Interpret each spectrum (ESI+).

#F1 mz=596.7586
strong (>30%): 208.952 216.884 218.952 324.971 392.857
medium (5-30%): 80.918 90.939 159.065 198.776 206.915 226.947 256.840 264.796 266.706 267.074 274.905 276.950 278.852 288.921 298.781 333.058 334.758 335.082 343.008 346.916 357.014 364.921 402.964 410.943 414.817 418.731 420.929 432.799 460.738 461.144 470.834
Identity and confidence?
Reads as inorganic or metal-containing ion. Retention 6.5 min.

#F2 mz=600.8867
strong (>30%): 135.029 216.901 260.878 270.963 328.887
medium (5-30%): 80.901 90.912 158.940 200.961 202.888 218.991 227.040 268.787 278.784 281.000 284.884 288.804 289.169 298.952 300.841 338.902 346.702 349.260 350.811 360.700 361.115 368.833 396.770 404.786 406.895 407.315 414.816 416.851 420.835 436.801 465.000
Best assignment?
Reads as inorganic or metal-containing ion. Retention 6.5 min.

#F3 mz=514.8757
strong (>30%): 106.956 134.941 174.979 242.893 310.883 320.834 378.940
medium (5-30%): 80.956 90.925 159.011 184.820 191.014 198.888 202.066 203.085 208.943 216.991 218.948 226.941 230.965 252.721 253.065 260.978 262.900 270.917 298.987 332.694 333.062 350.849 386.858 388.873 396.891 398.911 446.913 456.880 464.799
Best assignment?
Reads as inorganic or metal-containing ion. Retention 6.6 min.

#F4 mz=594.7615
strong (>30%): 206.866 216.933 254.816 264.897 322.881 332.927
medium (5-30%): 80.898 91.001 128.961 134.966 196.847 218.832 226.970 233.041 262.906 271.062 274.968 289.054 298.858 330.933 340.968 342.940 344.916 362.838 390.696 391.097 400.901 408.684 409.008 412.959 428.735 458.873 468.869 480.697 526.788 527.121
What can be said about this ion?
Reads as inorganic or metal-containing ion. Retention 6.6 min.

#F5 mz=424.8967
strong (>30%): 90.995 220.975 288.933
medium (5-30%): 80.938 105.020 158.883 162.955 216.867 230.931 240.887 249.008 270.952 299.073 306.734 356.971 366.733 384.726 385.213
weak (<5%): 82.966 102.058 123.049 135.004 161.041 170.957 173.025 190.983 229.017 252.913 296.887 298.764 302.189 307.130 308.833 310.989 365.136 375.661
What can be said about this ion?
Reads as inorganic or metal-containing ion. A better scan would help confirm this. Retention 6.6 min.

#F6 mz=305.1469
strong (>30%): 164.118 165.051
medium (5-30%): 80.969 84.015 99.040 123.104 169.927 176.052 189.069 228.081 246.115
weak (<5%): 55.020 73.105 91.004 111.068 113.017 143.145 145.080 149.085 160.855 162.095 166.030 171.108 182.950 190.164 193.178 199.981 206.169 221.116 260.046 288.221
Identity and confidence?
Tentative composition C14H22N2NaO4+. A better scan would help confirm this. Retention 6.6 min.

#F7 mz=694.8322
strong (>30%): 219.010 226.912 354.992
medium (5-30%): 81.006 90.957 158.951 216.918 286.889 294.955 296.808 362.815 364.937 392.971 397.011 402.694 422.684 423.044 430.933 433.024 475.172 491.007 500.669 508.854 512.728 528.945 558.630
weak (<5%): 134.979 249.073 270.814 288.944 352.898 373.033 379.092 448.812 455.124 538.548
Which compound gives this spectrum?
Reads as inorganic or metal-containing ion. Retention 6.6 min.

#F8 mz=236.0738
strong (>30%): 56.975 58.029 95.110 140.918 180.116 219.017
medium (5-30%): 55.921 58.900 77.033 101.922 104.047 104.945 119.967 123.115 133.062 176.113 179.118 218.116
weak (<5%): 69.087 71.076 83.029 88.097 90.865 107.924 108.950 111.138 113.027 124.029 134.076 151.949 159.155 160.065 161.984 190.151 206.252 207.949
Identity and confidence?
Tentative composition C12H14NO2S+. A better scan would help confirm this. Some main peaks are unassigned, so the spectrum may be mixed. Retention 6.6 min.

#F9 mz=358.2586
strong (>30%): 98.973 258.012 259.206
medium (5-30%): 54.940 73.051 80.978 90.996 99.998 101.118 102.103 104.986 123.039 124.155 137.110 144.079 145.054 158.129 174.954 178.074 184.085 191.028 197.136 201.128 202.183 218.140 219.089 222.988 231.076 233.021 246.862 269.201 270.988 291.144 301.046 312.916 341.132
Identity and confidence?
Tentative composition C19H36NO5+. Some main peaks are unassigned, so the spectrum may be mixed. Retention 6.6 min.

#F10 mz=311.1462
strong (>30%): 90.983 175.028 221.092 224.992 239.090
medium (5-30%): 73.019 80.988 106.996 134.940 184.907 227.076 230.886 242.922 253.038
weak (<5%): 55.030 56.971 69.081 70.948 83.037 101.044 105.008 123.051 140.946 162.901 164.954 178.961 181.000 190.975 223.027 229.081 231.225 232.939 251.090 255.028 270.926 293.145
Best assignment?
Tentative composition C14H24NaO6+. Retention 6.6 min.

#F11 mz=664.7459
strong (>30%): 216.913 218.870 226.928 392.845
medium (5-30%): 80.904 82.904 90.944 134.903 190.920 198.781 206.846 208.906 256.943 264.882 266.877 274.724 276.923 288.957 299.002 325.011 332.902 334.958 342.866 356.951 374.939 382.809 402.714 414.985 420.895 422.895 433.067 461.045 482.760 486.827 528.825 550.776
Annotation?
Reads as inorganic or metal-containing ion. Retention 6.6 min.

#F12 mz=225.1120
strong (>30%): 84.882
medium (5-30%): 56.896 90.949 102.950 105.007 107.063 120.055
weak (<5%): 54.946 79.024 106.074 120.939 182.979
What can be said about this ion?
Composition C12H17O4+; not identified further. A better scan would help confirm this. Some main peaks are unassigned, so the spectrum may be mixed. Retention 6.6 min.

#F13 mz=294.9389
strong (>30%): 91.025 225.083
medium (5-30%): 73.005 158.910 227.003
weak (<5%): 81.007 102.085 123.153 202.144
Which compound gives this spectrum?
Reads as salt cluster ion (C4O4F6Na3+). A better scan would help confirm this. Retention 6.6 min.

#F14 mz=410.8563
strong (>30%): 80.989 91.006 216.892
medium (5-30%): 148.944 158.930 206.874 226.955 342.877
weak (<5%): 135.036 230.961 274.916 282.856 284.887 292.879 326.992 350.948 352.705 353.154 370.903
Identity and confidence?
Reads as inorganic or metal-containing ion. Retention 6.6 min.

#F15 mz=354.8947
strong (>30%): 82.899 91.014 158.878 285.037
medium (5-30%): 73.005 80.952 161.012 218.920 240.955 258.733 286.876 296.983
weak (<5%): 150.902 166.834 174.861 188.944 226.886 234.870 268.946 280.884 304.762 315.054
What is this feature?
Reads as inorganic or metal-containing ion. Retention 6.6 min.

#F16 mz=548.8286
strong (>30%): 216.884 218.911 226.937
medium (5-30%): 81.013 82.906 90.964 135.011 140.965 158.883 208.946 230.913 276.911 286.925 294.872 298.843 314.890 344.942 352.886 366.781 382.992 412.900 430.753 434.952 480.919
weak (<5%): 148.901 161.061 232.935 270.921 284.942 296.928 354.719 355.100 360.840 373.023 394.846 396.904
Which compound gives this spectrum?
Reads as inorganic or metal-containing ion. Retention 6.6 min.

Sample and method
Organism: Homo sapiens
Instrument: Orbitrap Eclipse
Method: MS/MS in quadrupole linear ion trap
Material: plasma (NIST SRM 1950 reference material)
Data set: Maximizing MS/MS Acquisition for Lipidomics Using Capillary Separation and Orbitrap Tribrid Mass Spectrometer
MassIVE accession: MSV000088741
